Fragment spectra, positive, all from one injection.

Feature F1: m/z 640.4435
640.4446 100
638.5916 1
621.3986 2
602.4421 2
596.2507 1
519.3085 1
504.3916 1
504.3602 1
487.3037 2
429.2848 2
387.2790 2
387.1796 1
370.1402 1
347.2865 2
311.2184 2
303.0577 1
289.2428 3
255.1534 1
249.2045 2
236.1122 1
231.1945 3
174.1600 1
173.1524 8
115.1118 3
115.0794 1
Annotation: By mass alone: 174.1600 C8H20N3O+, 115.1118 C7H15O+. No confident formula. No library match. Observed at 12.0 min.

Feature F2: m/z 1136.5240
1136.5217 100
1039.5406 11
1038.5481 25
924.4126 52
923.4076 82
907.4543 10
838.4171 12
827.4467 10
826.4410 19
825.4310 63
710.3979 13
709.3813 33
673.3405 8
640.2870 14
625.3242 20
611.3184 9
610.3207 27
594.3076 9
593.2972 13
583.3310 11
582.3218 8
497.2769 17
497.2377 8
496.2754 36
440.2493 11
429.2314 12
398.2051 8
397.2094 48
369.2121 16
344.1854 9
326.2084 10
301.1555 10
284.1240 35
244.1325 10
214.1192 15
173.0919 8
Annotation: Mass differences fit H3PO4 to 1038.5481. By mass alone: 173.0919 C7H13N2O3+. No confident formula. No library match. Observed at 6.8 min.

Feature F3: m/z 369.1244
369.1250 100 C21H22O4P+ (precursor)
351.1097 2
280.0813 2
279.0767 21
271.1447 3
262.0729 4
261.0665 43 C14H14O3P+
256.1247 13 C20H16+•
255.1185 3
243.0563 11
241.1017 4 C19H13+
233.0744 2
215.0643 2
200.1275 3
199.1116 4 C14H15O+
197.0961 3 C14H13O+
196.0901 2
189.0292 7
182.1147 4
181.1007 16 C14H13+
180.0911 2
179.0852 8 C14H11+
167.0825 3
166.0779 51 C13H10+•
165.0703 26 C13H9+
164.1076 3
153.0687 4
141.0736 3
136.1133 3
Annotation: C21H22O4P+; most likely C21H21O4P as [M+H]+. No structure assigned. Class: Organic phosphoric acids and derivatives. (p = 0.99). Observed at 9.0 min.
Ranked candidates for C21H21O4P [M+H]+: Tri-o-tolyl phosphate, Cc1ccccc1OP(=O)(Oc1ccccc1C)Oc1ccccc1C: 0.21 | Tris(4-methylphenyl) phosphate, Cc1ccc(OP(=O)(Oc2ccc(C)cc2)Oc2ccc(C)cc2)cc1: 0.15 | Tri-m-Tolyl Phosphate, Cc1cccc(OP(=O)(Oc2cccc(C)c2)Oc2cccc(C)c2)c1: 0.11 | Cc1ccc(OP(=O)(Oc2cccc(C)c2)Oc2cccc(C)c2)cc1: 0.03 | none of these: 0.50

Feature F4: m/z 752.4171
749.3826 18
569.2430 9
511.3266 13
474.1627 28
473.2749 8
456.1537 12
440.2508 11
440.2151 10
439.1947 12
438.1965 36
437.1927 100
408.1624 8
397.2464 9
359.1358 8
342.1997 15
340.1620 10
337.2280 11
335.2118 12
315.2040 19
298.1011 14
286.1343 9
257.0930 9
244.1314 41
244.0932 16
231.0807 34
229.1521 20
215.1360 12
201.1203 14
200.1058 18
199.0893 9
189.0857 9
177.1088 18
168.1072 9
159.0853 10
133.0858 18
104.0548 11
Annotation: By mass alone: 133.0858 C6H13O3+. Often a marker: 133.0858 (polyethylene glycol unit); isomers are possible. No confident formula. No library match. Observed at 7.7 min.

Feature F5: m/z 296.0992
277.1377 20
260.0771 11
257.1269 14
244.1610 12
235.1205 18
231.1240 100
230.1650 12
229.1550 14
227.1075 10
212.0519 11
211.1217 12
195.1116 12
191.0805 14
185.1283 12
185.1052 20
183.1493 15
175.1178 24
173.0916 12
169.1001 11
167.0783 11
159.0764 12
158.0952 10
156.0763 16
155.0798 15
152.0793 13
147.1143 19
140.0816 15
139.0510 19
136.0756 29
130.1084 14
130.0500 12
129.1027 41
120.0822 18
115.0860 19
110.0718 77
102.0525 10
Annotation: Mass differences fit 2 H2O to 260.0771, C2H8NO4P to 155.0798. By mass alone: 173.0916 C7H13N2O3+, 159.0764 C6H11N2O3+, 156.0763 C6H10N3O2+, 140.0816 C6H10N3O+, 136.0756 C8H10NO+, 130.0500 C5H8NO3+, 129.1027 C6H13N2O+, 115.0860 C5H11N2O+. Often a marker: 136.0756 (tyrosine immonium); isomers are possible. No confident formula. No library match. Observed at 1.6 min.

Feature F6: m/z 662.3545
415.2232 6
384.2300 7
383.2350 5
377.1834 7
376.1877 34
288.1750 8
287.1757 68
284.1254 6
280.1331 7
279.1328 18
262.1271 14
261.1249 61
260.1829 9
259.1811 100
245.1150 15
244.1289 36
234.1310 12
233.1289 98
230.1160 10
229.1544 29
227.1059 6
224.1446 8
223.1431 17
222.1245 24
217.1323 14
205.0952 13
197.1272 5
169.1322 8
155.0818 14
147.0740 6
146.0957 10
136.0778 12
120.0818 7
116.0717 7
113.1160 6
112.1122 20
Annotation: By mass alone: 155.0818 C7H11N2O2+, 112.1122 C7H14N+. No confident formula. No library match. Observed at 6.0 min.

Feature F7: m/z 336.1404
299.1314 9
275.0860 7
257.0735 9
231.0964 11 C9H15N2O5+
217.0793 37
204.1062 9
203.1016 100 C8H15N2O4+
199.0698 17
189.0861 8 C7H13N2O4+
187.0706 9 C7H11N2O4+
186.1249 10
186.0778 12 C11H10N2O+•
185.0913 31 C8H13N2O3+
175.1164 9
171.0768 12 C7H11N2O3+
168.0651 11 C8H10NO3+
159.0764 18 C6H11N2O3+
158.0812 15 C7H12NO3+
156.0798 11 C11H10N+
154.0497 6 C7H8NO3+
147.1149 8
143.0823 12 C6H11N2O2+
142.0872 13
141.0658 6 C6H9N2O2+
140.0698 72 C7H10NO2+
130.1042 11
130.0506 9 C5H8NO3+
129.1025 18 C6H13N2O+
128.0723 10
127.0852 8
119.0802 8
116.0714 17 C5H10NO2+
112.0744 13
112.0411 7
106.0504 18 C3H8NO3+
102.0547 28 C4H8NO2+
Annotation: [M+H]+ of C12H21N3O8; a weak lead is Thr-Glu-Ser, CC(O)C(N)C(=O)NC(CCC(=O)O)C(=O)NC(CO)C(=O)O or something close to it. Class: Polypeptides. (p = 0.51). Observed at 1.0 min.
Ranked candidates for C12H21N3O8 [M+H]+: Thr-Glu-Ser, CC(O)C(N)C(=O)NC(CCC(=O)O)C(=O)NC(CO)C(=O)O: 0.37 | none of these: 0.63

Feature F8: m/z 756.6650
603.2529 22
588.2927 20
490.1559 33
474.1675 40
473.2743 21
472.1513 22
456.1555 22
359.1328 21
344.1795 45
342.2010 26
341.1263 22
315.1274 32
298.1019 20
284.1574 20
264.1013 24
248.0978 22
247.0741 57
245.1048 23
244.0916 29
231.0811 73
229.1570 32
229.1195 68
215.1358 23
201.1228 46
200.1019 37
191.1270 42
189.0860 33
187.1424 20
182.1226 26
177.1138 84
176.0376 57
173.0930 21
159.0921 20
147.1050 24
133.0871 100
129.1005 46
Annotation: By mass alone: 159.0921 C10H11N2+. Often a marker: 159.0921 (tryptophan immonium); isomers are possible. No confident formula. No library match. Observed at 7.3 min.

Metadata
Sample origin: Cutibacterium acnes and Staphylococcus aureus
Mass spectrometer: maXis
Study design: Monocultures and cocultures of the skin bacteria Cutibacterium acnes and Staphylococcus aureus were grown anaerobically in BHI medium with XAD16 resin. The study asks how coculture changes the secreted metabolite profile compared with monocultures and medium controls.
Treatment: coculture
Strain: KPA171202 and JE2
Method: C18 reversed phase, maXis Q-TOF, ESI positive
Material: culture XAD16 extract
Extract: methanol-water (4:1)
Setting: anaerobic
Medium: BHI with XAD16
Study: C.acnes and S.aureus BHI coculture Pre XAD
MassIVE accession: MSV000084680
